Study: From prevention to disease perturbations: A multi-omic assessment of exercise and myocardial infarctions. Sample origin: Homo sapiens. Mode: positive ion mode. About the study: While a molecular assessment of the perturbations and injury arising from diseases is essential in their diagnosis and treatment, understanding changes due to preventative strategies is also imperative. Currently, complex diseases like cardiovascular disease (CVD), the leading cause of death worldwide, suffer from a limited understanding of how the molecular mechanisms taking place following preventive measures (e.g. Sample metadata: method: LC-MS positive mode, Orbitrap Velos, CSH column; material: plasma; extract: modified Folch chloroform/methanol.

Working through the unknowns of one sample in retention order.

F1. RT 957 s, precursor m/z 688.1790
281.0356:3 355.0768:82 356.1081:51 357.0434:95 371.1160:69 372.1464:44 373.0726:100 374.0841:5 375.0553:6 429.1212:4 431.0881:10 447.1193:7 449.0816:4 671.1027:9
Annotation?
Reads as siloxane background ion. A better scan would help confirm this. Confidence 0.93.

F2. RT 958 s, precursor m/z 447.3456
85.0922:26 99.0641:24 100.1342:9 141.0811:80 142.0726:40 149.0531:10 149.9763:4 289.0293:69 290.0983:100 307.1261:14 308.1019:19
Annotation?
Best ion formula, uncertain: C28H47O4+. A better scan would help confirm this. Some main peaks are unassigned, so the spectrum may be mixed.

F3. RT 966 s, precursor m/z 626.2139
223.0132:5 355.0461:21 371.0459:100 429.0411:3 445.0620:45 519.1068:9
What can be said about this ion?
Reads as siloxane background ion. A better scan would help confirm this. Confidence 0.93.

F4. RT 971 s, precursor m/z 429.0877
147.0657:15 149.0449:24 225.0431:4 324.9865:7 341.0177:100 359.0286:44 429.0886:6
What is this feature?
Reads as siloxane background ion. Confidence 0.95.

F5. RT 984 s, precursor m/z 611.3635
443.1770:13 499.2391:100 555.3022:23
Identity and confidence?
Best ion formula, uncertain: C40H52O3P+. Likely class: Benzene and substituted derivatives. Confidence 0.66.
Peaks:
443.1770 C28H28O3P+
499.2391 C32H36O3P+
555.3022 C36H44O3P+
Ranked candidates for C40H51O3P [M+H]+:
0.10 CC(C)(C)c1ccc(OP(Oc2ccc(-c3ccccc3)cc2)Oc2ccc(C(C)(C)C)cc2C(C)(C)C)c(C(C)(C)C)c1 (in silico)
0.90 none of these

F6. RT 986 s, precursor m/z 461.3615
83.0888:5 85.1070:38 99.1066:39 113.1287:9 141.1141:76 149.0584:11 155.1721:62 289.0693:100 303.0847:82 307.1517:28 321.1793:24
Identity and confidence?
Ion formula C29H49O4+; adduct and structure open. A better scan would help confirm this. Some main peaks are unassigned, so the spectrum may be mixed.

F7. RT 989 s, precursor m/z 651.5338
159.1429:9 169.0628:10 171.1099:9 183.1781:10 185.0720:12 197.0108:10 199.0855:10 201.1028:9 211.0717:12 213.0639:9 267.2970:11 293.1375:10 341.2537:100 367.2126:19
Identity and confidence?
Ion formula C43H71O4+; adduct and structure open. A better scan would help confirm this. Some main peaks are unassigned, so the spectrum may be mixed.

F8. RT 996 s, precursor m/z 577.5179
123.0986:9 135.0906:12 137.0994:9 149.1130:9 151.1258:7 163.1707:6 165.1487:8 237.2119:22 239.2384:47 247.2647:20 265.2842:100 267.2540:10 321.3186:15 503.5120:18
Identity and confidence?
Ion formula C37H69O4+; adduct and structure open. A better scan would help confirm this.
